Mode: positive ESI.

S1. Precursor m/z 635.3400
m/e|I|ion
331.163|100|
202.084|47|C10H13NNaO2+
148.073|20|C7H11NNaO+
206.079|18|C9H13NNaO3+
332.166|17|
327.168|17|
204.063|14|C9H11NNaO3+
203.088|5|
180.102|4|C10H14NO2+
635.339|4|C33H48N4NaO7+ precursor
Interpretation: Ion formula probably C33H48N4NaO7+. Another ion of the same compound would help confirm this. RT 221 s.

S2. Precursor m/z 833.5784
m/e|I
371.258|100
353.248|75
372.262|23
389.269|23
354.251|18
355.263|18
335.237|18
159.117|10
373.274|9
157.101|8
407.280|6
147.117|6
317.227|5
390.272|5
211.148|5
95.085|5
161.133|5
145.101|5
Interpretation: Low-mass fragments fit 159.117 C12H15+, 157.101 C12H13+, 147.117 C11H15+. RT 222 s.

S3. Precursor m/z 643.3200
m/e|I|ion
210.112|100|C11H16NO3+
150.091|86|C9H12NO+
180.102|67|C10H14NO2+
335.196|60|C18H27N2O4+
291.170|53|C16H23N2O3+
275.175|52|C16H23N2O2+
292.173|43|C17H26NOS+
168.102|42|C9H14NO2+
303.170|40|C17H23N2O3+
112.039|37|C5H6NO2+
108.081|36|C7H10N+
126.091|30|C7H12NO+
333.125|24|
273.159|24|C16H21N2O2+
432.213|19|
166.086|18|C9H12NO2+
293.184|16|C16H25N2O3+
83.086|14|C6H11+
Interpretation: Ion formula probably C33H47N4O7S+. A better scan would help confirm this. RT 223 s.

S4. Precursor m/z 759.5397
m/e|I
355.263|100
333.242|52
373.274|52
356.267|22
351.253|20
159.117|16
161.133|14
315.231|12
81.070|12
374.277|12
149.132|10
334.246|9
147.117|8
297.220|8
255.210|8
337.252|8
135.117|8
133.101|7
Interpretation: Low-mass fragments fit 161.133 C12H17+, 159.117 C12H15+, 149.132 C11H17+, 147.117 C11H15+, 135.117 C10H15+, 81.070 C6H9+. RT 223 s.

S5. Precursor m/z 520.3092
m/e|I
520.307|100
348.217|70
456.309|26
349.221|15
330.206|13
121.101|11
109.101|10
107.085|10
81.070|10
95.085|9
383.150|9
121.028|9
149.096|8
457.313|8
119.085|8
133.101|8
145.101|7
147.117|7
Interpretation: Low-mass fragments fit 147.117 C11H15+, 145.101 C11H13+, 119.085 C9H11+, 109.101 C8H13+, 107.085 C8H11+, 95.085 C7H11+, 81.070 C6H9+. Candidate ion formulas, none certain: C29H46NO5S+, score 0.43. RT 224 s.

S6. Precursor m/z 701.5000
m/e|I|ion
333.242|100|C21H33O3+
351.253|39|C21H35O4+
315.231|32|C21H31O2+
334.245|23|
297.221|16|C21H29O+
149.132|11|C11H17+
147.117|9|C11H15+
352.257|8|
279.210|8|C21H27+
351.214|8|
180.102|7|
255.211|7|C19H27+
251.162|7|
291.114|7|
95.085|7|C7H11+
107.086|7|C8H11+
135.117|6|C10H15+
109.101|6|C8H13+
Interpretation: Ion formula probably C42H69O8+. A better scan would help confirm this. RT 224 s.

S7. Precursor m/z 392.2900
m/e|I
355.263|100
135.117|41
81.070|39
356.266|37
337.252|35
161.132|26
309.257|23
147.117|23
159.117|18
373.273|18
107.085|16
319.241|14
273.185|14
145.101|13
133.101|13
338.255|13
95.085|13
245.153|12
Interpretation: Ion formula probably C24H39O4+. The selected precursor is its M+1 isotope peak. RT 225 s.

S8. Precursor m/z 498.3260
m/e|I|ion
108.048|100|C3H10NOS+
380.295|58|C26H38NO+
337.252|52|C24H33O+
444.292|44|C27H42NO2S+ loss of 3 H2O
445.293|31|
319.242|22|C24H31+
398.306|22|
98.060|22|C5H8NO+
75.026|21|C3H7S+
95.085|19|C7H11+
462.305|18|C27H44NO3S+ loss of 2 H2O
109.101|18|C8H13+
81.070|17|C6H9+
427.278|17|C23H41NO4S+•
107.086|16|C8H11+
381.299|16|
159.117|14|C12H15+
145.101|13|C11H13+
Interpretation: Ion C27H48NO5S+, likely [M+H]+ of C27H47NO5S; structure open. A better scan would help confirm this. RT 225 s.
Chance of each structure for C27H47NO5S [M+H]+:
0.09 CSCCNC(=O)CCC(C)C1CCC2C3C(O)C(O)C4CC(O)CCC4(C)C3CC(O)C12C (in silico)
0.03 CSCCNC(=O)CCC(C)C1CCC2C3C(O)CC4(O)CC(O)CCC4(C)C3CC(O)C12C (in silico)
0.88 other

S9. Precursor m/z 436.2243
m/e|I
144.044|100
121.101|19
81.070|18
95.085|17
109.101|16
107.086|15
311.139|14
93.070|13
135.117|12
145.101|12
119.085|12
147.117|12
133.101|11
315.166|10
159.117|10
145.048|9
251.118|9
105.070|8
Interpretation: Low-mass fragments fit 159.117 C12H15+, 147.117 C11H15+, 145.101 C11H13+, 135.117 C10H15+, 119.085 C9H11+, 109.101 C8H13+, 107.086 C8H11+, 105.070 C8H9+, 95.085 C7H11+, 93.070 C7H9+, 81.070 C6H9+. RT 225 s.

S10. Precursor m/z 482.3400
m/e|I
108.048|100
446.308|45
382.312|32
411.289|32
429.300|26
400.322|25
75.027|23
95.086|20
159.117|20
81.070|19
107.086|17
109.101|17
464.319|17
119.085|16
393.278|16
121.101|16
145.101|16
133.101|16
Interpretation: Low-mass fragments fit 159.117 C12H15+, 145.101 C11H13+, 119.085 C9H11+, 109.101 C8H13+, 107.086 C8H11+, 95.086 C7H11+, 81.070 C6H9+. RT 226 s.

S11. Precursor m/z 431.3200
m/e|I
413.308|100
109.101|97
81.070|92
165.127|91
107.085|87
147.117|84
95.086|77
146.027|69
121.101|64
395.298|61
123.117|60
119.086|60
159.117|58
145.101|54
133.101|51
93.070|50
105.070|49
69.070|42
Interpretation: Neutral losses: H2O to 413.308, 2 H2O to 395.298. Low-mass fragments fit 159.117 C12H15+, 147.117 C11H15+, 145.101 C11H13+, 123.117 C9H15+, 119.086 C9H11+, 109.101 C8H13+, 107.085 C8H11+, 105.070 C8H9+, 95.086 C7H11+, 93.070 C7H9+, 81.070 C6H9+, 69.070 C5H9+. Candidate ion formulas, none certain: C24H47O4S+, score 0.23. RT 226 s.

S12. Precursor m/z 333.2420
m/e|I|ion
269.190|100|C19H25O+ loss of C2H8O2
333.242|92|C21H33O3+ precursor
315.195|45|
251.179|35|C19H23+ loss of C2H10O3
270.193|26|
107.085|26|C8H11+
149.133|25|C11H17+
287.200|24|C19H27O2+ loss of C2H6O
95.086|23|C7H11+
147.117|21|C11H15+
135.117|21|C10H15+
315.232|20|C21H31O2+ loss of H2O
81.070|20|C6H9+
109.101|19|C8H13+
121.101|18|
161.133|18|C12H17+
297.221|17|C21H29O+ loss of 2 H2O
133.101|16|
Interpretation: Ion C21H33O3+, likely [M+H]+ of C21H32O3; structure open. Class: Steroids and steroid derivatives. RT 226 s.
Chance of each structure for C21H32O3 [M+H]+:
0.14 Alfaxalone, CC(=O)C1CCC2C3CCC4CC(O)CCC4(C)C3C(=O)CC12C
0.10 5beta-dihydrodeoxycorticosterone, CC12CCC(=O)CC1CCC1C2CCC2(C)C(C(=O)CO)CCC12
0.07 CC(O)C1CCC2C3C(=O)C=C4CC(O)CCC4(C)C3CCC12C
0.05 oxymetholone, CC12CC(=CO)C(=O)CC1CCC1C2CCC2(C)C1CCC2(C)O
0.64 other

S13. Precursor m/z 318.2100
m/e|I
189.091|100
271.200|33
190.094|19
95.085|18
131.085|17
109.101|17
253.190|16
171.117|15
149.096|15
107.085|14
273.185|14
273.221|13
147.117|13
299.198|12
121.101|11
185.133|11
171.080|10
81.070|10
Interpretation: Low-mass fragments fit 109.101 C8H13+, 107.085 C8H11+, 95.085 C7H11+, 81.070 C6H9+. RT 226 s.

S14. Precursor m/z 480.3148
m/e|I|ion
75.027|100|C3H7S+
480.314|64|C27H46NO4S+ precursor
140.068|46|
353.247|28|C24H33O2+
92.053|26|C3H10NS+
213.164|16|C16H21+
325.252|14|C23H33O+
371.258|13|C24H35O3+
107.086|13|C8H11+
95.086|13|C7H11+
427.282|12|
199.148|12|C15H19+
147.117|11|C11H15+
159.117|11|C12H15+
227.143|11|C16H19O+
145.101|11|C11H13+
109.101|10|C8H13+
119.085|10|C9H11+
Interpretation: Ion formula probably C27H46NO4S+. RT 227 s.
Chance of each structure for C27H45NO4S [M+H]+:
0.17 CSCCNC(=O)CCC(C)C1CCC2C3C(O)CC4CC(O)CCC4(C)C3CC(=O)C12C (in silico)
0.83 other

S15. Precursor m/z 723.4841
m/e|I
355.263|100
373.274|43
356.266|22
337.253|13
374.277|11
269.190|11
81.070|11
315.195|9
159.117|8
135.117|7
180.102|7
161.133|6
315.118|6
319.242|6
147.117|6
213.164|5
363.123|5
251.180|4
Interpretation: Low-mass fragments fit 161.133 C12H17+, 159.117 C12H15+, 147.117 C11H15+, 135.117 C10H15+, 81.070 C6H9+. RT 227 s.

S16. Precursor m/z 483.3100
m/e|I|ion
483.310|100|C28H44NaO5+ precursor
108.048|40|
413.305|23|
431.316|20|
395.294|14|
109.101|13|C8H13+
411.288|13|
400.321|12|
95.085|12|C7H11+
107.085|11|C8H11+
81.070|11|C6H9+
159.117|10|C12H15+
429.298|10|
121.101|10|
145.101|10|C11H13+
446.309|9|
382.312|8|
133.101|8|
Interpretation: Ion formula probably C28H44NaO5+. RT 228 s.

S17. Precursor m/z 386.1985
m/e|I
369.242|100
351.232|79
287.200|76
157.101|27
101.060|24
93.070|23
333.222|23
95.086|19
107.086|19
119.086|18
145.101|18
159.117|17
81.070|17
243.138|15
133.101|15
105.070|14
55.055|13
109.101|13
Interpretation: Low-mass fragments fit 159.117 C12H15+, 157.101 C12H13+, 145.101 C11H13+, 119.086 C9H11+, 109.101 C8H13+, 107.086 C8H11+, 105.070 C8H9+, 95.086 C7H11+, 93.070 C7H9+, 81.070 C6H9+, 55.055 C4H7+. RT 228 s.

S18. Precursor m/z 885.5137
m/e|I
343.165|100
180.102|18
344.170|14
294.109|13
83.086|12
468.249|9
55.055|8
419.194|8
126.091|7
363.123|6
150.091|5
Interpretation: Low-mass fragments fit 83.086 C6H11+, 55.055 C4H7+. RT 229 s.

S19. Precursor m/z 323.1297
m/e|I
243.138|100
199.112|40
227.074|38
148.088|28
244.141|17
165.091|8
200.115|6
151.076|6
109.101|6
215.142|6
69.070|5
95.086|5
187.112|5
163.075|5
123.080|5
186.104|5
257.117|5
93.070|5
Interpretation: Low-mass fragments fit 109.101 C8H13+, 95.086 C7H11+, 69.070 C5H9+. Candidate ion formulas, none certain: C17H23O4S+, score 0.13. RT 229 s.

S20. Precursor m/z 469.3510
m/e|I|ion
323.237|100|
109.101|92|C8H13+
341.248|89|
199.148|80|C15H19+
397.311|62|C27H41O2+ loss of H8O4
359.259|61|
95.085|60|C7H11+
107.086|54|C8H11+
121.101|53|
81.070|52|C6H9+
180.102|52|
145.101|49|C11H13+
159.117|49|C12H15+
305.226|41|
147.117|41|C11H15+
173.132|39|C13H17+
119.086|38|C9H11+
93.070|37|C7H9+
Interpretation: Ion C27H49O6+, likely [M+H]+ of C27H48O6; structure open. Class: Steroids and steroid derivatives. A better scan would help confirm this. RT 229 s.

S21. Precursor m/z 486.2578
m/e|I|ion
486.258|100|C26H36N3O6+ precursor
361.176|46|C19H25N2O5+
109.101|32|C8H13+
397.310|25|
95.086|22|C7H11+
121.101|21|
107.085|20|C8H11+
346.152|19|C18H22N2O5+•
180.102|19|C10H14NO2+
145.101|19|C11H13+
81.070|19|C6H9+
182.081|19|C9H12NO3+
379.299|16|
83.086|16|C6H11+
93.070|15|C7H9+
415.322|15|
133.101|15|
147.117|14|C11H15+
Interpretation: Ion formula probably C26H36N3O6+. RT 230 s.

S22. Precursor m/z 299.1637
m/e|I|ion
210.136|100|
252.183|96|
131.085|71|C10H11+
171.117|62|C13H15+
155.085|45|C12H11+
209.132|36|C16H17+ loss of C3H6O3
253.193|34|
109.101|29|C8H13+
299.163|28|C19H23O3+ precursor
145.101|27|C11H13+
147.117|20|C11H15+
95.086|18|C7H11+
253.158|17|C18H21O+ loss of CH2O2
263.163|16|
174.136|16|
143.086|16|C11H11+
211.147|14|C16H19+ loss of C3H4O3
157.101|14|C12H13+
Interpretation: Composition C19H23O3+; not identified further. A better scan would help confirm this. RT 231 s.

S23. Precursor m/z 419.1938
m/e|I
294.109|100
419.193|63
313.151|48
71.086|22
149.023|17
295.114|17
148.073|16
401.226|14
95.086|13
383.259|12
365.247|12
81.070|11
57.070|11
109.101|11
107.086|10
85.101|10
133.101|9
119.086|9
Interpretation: Low-mass fragments fit 119.086 C9H11+, 109.101 C8H13+, 107.086 C8H11+, 95.086 C7H11+, 85.101 C6H13+, 81.070 C6H9+, 71.086 C5H11+, 57.070 C4H9+. RT 231 s.

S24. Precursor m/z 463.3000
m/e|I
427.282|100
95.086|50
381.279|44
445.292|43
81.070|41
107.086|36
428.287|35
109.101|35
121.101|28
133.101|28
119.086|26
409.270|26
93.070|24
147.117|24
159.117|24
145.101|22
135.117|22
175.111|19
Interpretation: Neutral losses: H2O to 445.292, 3 H2O to 409.270. Low-mass fragments fit 159.117 C12H15+, 147.117 C11H15+, 145.101 C11H13+, 135.117 C10H15+, 119.086 C9H11+, 109.101 C8H13+, 107.086 C8H11+, 95.086 C7H11+, 93.070 C7H9+, 81.070 C6H9+. RT 231 s.

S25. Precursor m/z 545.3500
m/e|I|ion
545.346|100|C32H49O7+ precursor
140.068|19|
527.337|8|C32H47O6+ loss of H2O
95.086|7|C7H11+
180.102|6|
109.101|6|C8H13+
81.070|6|C6H9+
121.101|5|
528.338|5|
107.086|5|C8H11+
145.101|4|C11H13+
93.070|4|C7H9+
159.117|4|C12H15+
361.236|4|C22H33O4+
125.096|4|C8H13O+
126.092|4|
135.117|4|C10H15+
509.328|4|C32H45O5+ loss of 2 H2O
Interpretation: Ion formula probably C32H49O7+. A better scan would help confirm this. RT 231 s.

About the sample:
Source: Rattus norvegicus
Instrument: Q Exactive
This injection: material: feces
Project: ONR RatStudy
